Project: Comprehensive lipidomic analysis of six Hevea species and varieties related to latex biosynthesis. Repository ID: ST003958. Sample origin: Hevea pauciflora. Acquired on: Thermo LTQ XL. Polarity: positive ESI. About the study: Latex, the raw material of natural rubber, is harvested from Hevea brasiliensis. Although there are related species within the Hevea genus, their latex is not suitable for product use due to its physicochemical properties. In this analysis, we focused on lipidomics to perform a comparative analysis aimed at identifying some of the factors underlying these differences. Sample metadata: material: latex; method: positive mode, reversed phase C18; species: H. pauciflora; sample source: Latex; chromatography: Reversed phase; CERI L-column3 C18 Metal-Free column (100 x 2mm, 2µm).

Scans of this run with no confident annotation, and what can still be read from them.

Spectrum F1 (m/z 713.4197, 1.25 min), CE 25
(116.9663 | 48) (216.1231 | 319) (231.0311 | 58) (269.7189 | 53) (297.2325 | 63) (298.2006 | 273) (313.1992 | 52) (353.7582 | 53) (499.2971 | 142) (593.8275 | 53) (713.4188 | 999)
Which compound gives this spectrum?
No formula scored well. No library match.

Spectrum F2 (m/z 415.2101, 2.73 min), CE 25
(115.0821 | 21) (119.0851 | 999) [C9H11+] (125.8570 | 22) (144.8193 | 22) (248.7189 | 20) (415.2109 | 288) [C24H31O6+ precursor]
What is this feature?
Best ion formula, uncertain: C24H31O6+. This scan alone may not settle the call. Confidence 0.90.
Ranked candidates: Schizandrin, COc1cc2c(c(OC)c1OC)-c1c(cc(OC)c(OC)c1OC)CC(C)(O)C(C)C2 as [M+H-H2O]+, p=28%; Dimethyldibenzylidene sorbitol, Cc1ccc(C2OC3COC(c4ccc(C)c(C)c4)OC3C(C(O)CO)O2)cc1C as [M+H]+, p=5%; CCc1ccc(C2OC3COC(c4ccc(CC)cc4)OC3C(C(O)CO)O2)cc1 as [M+H]+, p=3%; not listed, p=64%

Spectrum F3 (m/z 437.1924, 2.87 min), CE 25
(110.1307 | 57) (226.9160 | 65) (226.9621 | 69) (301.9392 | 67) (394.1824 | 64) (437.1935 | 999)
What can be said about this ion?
Best ion formula, uncertain: C24H30NaO6+.
